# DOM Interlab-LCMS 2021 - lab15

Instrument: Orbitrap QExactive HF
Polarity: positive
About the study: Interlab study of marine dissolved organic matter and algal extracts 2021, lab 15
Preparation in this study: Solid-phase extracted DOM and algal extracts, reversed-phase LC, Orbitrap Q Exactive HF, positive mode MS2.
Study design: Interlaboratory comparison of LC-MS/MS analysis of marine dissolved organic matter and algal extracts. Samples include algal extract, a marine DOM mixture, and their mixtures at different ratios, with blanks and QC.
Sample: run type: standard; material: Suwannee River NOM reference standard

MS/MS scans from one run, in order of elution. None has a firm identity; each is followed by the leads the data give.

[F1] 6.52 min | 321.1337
strong (>30%): 321.133 [precursor]
medium (5-30%): 201.091 [C13H13O2+] 215.107 [C14H15O2+] 229.123 [C15H17O2+ (C2H4O4 lost)] 257.117 261.076 [C14H13O5+ (C3H8O lost)] 261.112 [C15H17O4+ (C2H4O2 lost)] 275.091 275.128 [C16H19O4+ (CH2O2 lost)] 293.045 293.081 303.086 303.121
weak (<5%): 163.075 [C10H11O2+] 173.096 [C12H13O+] 233.117 243.101 247.097 [C14H15O4+ (C3H6O2 lost)]
What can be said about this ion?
Ion C17H21O6+, likely [M+H]+ of C17H20O6; structure open. (p = 0.87)

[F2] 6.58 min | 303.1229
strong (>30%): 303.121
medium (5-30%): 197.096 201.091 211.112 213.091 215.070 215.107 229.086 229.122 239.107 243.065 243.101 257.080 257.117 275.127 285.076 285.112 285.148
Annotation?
Losses from the precursor: H2O to 285.112, CH2O2 + H2O to 239.107.

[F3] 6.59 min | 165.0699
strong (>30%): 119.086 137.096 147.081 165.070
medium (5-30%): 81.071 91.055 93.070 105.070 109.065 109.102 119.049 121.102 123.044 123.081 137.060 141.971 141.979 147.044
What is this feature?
Low-mass fragments fit 91.055 C7H7+.

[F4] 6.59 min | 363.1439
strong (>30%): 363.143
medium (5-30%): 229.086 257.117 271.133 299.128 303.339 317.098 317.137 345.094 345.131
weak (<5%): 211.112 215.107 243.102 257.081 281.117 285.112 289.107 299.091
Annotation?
Ion C19H23O7+, likely [M+H]+ of C19H22O7; structure open.

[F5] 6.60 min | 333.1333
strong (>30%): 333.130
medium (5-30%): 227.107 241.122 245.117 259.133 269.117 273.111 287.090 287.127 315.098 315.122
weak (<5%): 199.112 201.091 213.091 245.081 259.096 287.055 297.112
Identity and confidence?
Losses from the precursor: CH2O2 + H2O to 269.117, C5H8O4 to 201.091.

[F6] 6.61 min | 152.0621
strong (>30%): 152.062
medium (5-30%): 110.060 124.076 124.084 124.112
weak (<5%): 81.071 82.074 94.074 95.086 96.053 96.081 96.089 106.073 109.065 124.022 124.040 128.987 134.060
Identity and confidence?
No confident match or formula.

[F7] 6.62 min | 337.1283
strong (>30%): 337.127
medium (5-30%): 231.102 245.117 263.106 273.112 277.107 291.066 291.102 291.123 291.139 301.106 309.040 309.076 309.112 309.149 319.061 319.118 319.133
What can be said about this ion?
Ranked ion formulas (unconfirmed): C17H21O7+ (score 0.82, explains 37%). Top candidate: [M+H]+ of C17H20O7. Under C17H21O7+: assigned ions: 319.118 C17H19O6+, 291.123 C16H19O5+, 277.107 C15H17O5+, 273.112 C16H17O4+, 231.102 C14H15O3+. Losses from the precursor: CH2O2 to 291.123, C2H4O2 to 277.107, CH2O2 + H2O to 273.112.

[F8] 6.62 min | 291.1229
strong (>30%): 291.123 [precursor]
medium (5-30%): 199.112 [C14H15O+ (C2H4O4 lost)] 203.107 [C13H15O2+ (C3H4O3 lost)] 217.086 [C13H13O3+ (C3H6O2 lost)] 217.123 [C14H17O2+ (C2H2O3 lost)] 220.097 227.107 [C15H15O2+ (CH2O2 + H2O lost)] 231.102 [C14H15O3+ (C2H4O2 lost)] 245.081 245.117 [C15H17O3+ (CH2O2 lost)] 273.075 273.111
weak (<5%): 175.076 [C11H11O2+] 185.096 [C13H13O+] 189.091 [C12H13O2+] 203.070 [C12H11O3+ (C4H8O2 lost)] 231.065 [C13H11O4+ (C3H8O lost)] 263.128 [C15H19O4+ (CO lost)]
Identity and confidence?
Ion C16H19O5+, likely [M+H]+ of C16H18O5; structure open. (p = 0.85)

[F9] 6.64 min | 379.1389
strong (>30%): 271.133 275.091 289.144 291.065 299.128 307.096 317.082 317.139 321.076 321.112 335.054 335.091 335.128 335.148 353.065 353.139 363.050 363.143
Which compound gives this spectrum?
Ion formula probably C19H23O8+. A better scan would help confirm this.

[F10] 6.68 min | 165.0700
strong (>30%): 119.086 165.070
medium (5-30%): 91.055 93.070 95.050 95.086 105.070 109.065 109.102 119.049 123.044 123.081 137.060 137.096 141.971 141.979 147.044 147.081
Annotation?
Low-mass fragments fit 91.055 C7H7+.

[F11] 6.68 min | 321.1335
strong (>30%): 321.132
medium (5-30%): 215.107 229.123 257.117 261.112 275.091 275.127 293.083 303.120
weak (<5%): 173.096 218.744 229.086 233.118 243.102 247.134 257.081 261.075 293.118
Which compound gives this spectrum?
Losses from the precursor: CH2O2 + H2O to 257.117, C2H2O3 to 247.134.

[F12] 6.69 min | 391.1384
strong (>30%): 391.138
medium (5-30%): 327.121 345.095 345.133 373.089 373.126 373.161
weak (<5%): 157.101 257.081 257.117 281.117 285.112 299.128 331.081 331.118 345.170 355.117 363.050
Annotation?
Losses from the precursor: C2H4O2 to 331.118.

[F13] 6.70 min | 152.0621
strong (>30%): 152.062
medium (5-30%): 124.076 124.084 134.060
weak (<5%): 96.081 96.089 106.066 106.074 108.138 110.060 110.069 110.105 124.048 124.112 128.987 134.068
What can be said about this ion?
Not annotated.

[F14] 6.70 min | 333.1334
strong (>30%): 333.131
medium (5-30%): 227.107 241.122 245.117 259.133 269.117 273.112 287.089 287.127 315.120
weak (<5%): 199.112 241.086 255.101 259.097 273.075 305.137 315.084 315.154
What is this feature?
Losses from the precursor: C2H2O3 to 259.133.

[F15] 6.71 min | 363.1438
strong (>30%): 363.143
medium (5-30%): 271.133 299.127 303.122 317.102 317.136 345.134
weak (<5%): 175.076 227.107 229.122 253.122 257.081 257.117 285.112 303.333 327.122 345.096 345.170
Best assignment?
Ion C19H23O7+, likely [M+H]+ of C19H22O7; structure open.

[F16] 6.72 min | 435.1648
strong (>30%): 435.164 [precursor]
medium (5-30%): 163.076 [C10H11O2+] 177.091 [C11H13O2+] 201.091 [C13H13O2+] 257.116 303.340 329.138 353.139 [C21H21O5+ (CH6O4 lost)] 371.113 [C20H19O7+ (C2H8O2 lost)] 371.150 [C21H23O6+ (CH2O2 + H2O lost)] 389.124 [C20H21O8+ (C2H6O lost)] 389.160 [C21H25O7+ (CH2O2 lost)] 407.076 417.121 417.155 [C22H25O8+ (H2O lost)]
weak (<5%): 189.091 [C12H13O2+] 253.121 389.066
Which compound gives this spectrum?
Ion C22H27O9+, likely [M+H]+ of C22H26O9; structure open. (p = 0.83)

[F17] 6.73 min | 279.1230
strong (>30%): 279.122 [precursor]
medium (5-30%): 173.096 [C12H13O+] 187.112 [C13H15O+ (C2H4O4 lost)] 215.107 [C14H15O2+ (CH2O2 + H2O lost)] 219.102 [C13H15O3+ (C2H4O2 lost)] 233.081 233.118 [C14H17O3+ (CH2O2 lost)] 251.070 251.107 261.112
weak (<5%): 191.107 [C12H15O2+ (C3H4O3 lost)] 201.091 [C13H13O2+ (C2H6O3 lost)] 205.086 [C12H13O3+ (C3H6O2 lost)] 205.123 [C13H17O2+ (C2H2O3 lost)] 219.065 [C12H11O4+ (C3H8O lost)] 223.076 251.143 261.076
What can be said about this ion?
Ion C15H19O5+, likely [M+H]+ of C15H18O5; structure open. (p = 0.89)

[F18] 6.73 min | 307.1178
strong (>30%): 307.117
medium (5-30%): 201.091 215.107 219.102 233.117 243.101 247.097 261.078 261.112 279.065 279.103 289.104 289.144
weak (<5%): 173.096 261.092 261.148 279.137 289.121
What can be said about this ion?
Losses from the precursor: C2H6O to 261.078, C2H4O2 to 247.097, C2H2O3 to 233.117.

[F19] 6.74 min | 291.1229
strong (>30%): 291.122 [precursor]
medium (5-30%): 203.107 [C13H15O2+ (C3H4O3 lost)] 217.123 [C14H17O2+ (C2H2O3 lost)] 227.107 231.102 [C14H15O3+ (C2H4O2 lost)] 245.081 [C14H13O4+ (C2H6O lost)] 245.117 [C15H17O3+ (CH2O2 lost)] 273.111
weak (<5%): 185.096 [C13H13O+] 189.091 [C12H13O2+] 199.112 [C14H15O+ (C2H4O4 lost)] 203.071 [C12H11O3+ (C4H8O2 lost)] 217.086 [C13H13O3+ (C3H6O2 lost)] 231.065 [C13H11O4+ (C3H8O lost)] 263.128 [C15H19O4+ (CO lost)] 273.073 273.090 273.148
Identity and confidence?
Ion C16H19O5+, likely [M+H]+ of C16H18O5; structure open. (p = 0.85)

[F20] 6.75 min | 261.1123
strong (>30%): 261.112 [precursor]
medium (5-30%): 159.081 [C11H11O+] 173.096 [C12H13O+ (C3H4O3 lost)] 187.076 [C12H11O2+ (C3H6O2 lost)] 187.112 [C13H15O+ (C2H2O3 lost)] 201.091 [C13H13O2+ (C2H4O2 lost)] 215.071 [C13H11O3+ (C2H6O lost)] 215.107 [C14H15O2+ (CH2O2 lost)] 219.102 [C13H15O3+ (C2H2O lost)] 233.082 [C13H13O4+ (C2H4 lost)] 233.117 [C14H17O3+ (CO lost)] 243.065 243.102 [C15H15O3+ (H2O lost)]
weak (<5%): 145.101 [C11H13+] 159.117 [C12H15+] 201.127 215.143 243.138
Annotation?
The ion is C15H17O4+. A better scan would help confirm this. (p = 0.96)

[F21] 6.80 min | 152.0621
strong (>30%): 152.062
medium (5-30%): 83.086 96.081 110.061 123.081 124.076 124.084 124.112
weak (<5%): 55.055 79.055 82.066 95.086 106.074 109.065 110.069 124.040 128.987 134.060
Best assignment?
Not annotated.

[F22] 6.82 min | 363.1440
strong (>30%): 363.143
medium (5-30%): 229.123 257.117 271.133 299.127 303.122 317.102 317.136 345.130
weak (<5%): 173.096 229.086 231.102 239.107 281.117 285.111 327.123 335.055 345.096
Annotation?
Losses from the precursor: C5H8O4 to 231.102.

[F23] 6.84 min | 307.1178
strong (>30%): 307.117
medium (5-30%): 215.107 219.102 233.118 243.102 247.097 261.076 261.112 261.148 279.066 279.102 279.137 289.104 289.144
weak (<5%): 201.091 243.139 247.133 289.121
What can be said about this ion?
Losses from the precursor: CH2O2 to 261.112, C2H4O2 to 247.097, CH2O2 + H2O to 243.102, C2H2O3 to 233.118.

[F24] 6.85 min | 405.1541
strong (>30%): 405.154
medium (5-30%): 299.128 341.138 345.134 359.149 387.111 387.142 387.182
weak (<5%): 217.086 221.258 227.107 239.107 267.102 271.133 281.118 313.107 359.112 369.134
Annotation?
The ion is C21H25O8+.

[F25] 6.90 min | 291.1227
strong (>30%): 291.122 [precursor]
medium (5-30%): 199.112 [C14H15O+ (C2H4O4 lost)] 203.107 [C13H15O2+ (C3H4O3 lost)] 217.123 [C14H17O2+ (C2H2O3 lost)] 227.107 [C15H15O2+ (CH2O2 + H2O lost)] 231.102 [C14H15O3+ (C2H4O2 lost)] 245.081 [C14H13O4+ (C2H6O lost)] 245.117 [C15H17O3+ (CH2O2 lost)] 273.112
weak (<5%): 159.080 [C11H11O+] 175.112 [C12H15O+] 185.096 [C13H13O+] 189.091 [C12H13O2+] 217.086 [C13H13O3+ (C3H6O2 lost)] 231.066 [C13H11O4+ (C3H8O lost)] 263.128 273.074 273.148
Best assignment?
Ion C16H19O5+, likely [M+H]+ of C16H18O5; structure open. (p = 0.85)
